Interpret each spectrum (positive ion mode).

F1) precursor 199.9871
176.9711:16 158.9605:100[CH5O5P2+ (loss of C2H3N)] 78.9942:3
Call: Tentative composition C3H8NO5P2+. A better scan would help confirm this. Retention time: 12.8 min. Collision energy 40.

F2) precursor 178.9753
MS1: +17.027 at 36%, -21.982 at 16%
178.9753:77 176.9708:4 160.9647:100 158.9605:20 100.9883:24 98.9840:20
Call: Likely inorganic or metal-containing ion. Retention time: 12.8 min. Collision energy 40.

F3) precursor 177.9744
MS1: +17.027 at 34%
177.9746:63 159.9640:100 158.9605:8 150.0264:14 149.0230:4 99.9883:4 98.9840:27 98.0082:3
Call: Composition CH7O6P2+; not identified further. The selected precursor is its M+1 isotope peak. Retention time: 12.8 min. Collision energy 40.

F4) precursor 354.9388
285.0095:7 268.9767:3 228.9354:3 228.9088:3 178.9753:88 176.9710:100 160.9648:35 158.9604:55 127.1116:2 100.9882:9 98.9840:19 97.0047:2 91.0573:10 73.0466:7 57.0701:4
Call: Likely inorganic or metal-containing ion. Retention time: 12.8 min. Collision energy 40.

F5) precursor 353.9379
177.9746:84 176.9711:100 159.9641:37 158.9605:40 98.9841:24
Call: Likely inorganic or metal-containing ion. Retention time: 12.8 min. Collision energy 40.

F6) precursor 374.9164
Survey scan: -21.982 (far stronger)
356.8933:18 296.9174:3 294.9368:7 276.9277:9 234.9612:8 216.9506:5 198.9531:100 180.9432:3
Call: Likely inorganic or metal-containing ion. Retention time: 12.8 min. Collision energy 40.

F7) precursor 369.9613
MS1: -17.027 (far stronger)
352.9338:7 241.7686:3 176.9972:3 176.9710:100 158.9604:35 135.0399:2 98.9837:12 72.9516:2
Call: Likely inorganic or metal-containing ion. Retention time: 12.8 min. Collision energy 40.

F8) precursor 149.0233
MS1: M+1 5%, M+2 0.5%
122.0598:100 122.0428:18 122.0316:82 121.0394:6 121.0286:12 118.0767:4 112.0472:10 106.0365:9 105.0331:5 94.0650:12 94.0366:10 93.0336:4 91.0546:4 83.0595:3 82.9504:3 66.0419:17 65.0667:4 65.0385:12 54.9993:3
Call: Tentative composition C8H5O3+. Some main peaks are unassigned, so the spectrum may be mixed. Retention time: 12.8 min. Collision energy 40.

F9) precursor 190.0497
149.0232:100[C8H5O3+ (loss of C2H3N)] 121.0392:2 121.0282:10[C7H5O2+ (loss of C3H3NO)] 116.0704:37 98.0599:22 70.0650:4 65.0385:2
Call: Tentative composition C10H8NO3+. The spectrum may be mixed. Retention time: 12.8 min. Collision energy 40.

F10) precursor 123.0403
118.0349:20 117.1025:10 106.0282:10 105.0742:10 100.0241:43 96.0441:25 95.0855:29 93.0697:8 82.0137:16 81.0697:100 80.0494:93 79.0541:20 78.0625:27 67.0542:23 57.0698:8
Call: By mass alone: 67.0542 C5H7+. The spectrum may be mixed. Retention time: 12.8 min. Collision energy 40.

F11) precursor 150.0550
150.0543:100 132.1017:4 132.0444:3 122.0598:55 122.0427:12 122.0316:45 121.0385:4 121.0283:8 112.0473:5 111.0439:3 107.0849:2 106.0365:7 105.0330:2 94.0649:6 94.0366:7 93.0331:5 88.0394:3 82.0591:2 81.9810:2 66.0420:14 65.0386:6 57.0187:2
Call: Composition C8H8NO2+; not identified further. The spectrum may be mixed. Retention time: 12.8 min. Collision energy 40.

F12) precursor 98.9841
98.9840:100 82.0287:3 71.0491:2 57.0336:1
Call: Tentative composition H4O4P+. May be an in-source fragment. Retention time: 12.8 min. Collision energy 40.

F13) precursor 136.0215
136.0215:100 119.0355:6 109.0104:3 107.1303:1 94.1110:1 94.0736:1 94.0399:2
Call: Tentative composition C7H6NS+. The spectrum may be mixed. Retention time: 12.8 min. Collision energy 40.

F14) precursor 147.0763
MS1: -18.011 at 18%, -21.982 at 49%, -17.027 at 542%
147.0798:43 130.0497:79[C5H8NO3+ (loss of NH3)] 129.0706:9 123.9642:12 119.0849:10 101.0710:8[C4H9N2O+ (loss of CH2O2)] 91.0543:19 86.9242:8 84.0443:100[C4H6NO+ (loss of CH5NO2)] 76.9250:7 58.9422:6
Call: Likely Glutamine, NC(=O)CCC(N)C(=O)O (C5H10N2O3, [M+H]+). Likely class: Carboxylic acids and derivatives. A better scan would help confirm this. Retention time: 12.8 min. Collision energy 40.
Ranked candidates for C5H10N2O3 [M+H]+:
Glutamine, NC(=O)CCC(N)C(=O)O: 0.87
none of these: 0.13

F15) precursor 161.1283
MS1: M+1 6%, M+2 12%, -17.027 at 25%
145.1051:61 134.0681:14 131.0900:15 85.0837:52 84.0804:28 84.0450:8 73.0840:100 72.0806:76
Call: Tentative composition C7H17N2O2+. Some main peaks are unassigned, so the spectrum may be mixed. Retention time: 12.8 min. Collision energy 40.

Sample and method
MS platform: Thermo Q Exactive HF-X Orbitrap
Run details: method: data-dependent MS/MS, positive mode; run type: pooled QC; material: Brain; chromatography: HILIC; SeQuant ZIC- pHILIC (150 x 2.1mm,5um)
Data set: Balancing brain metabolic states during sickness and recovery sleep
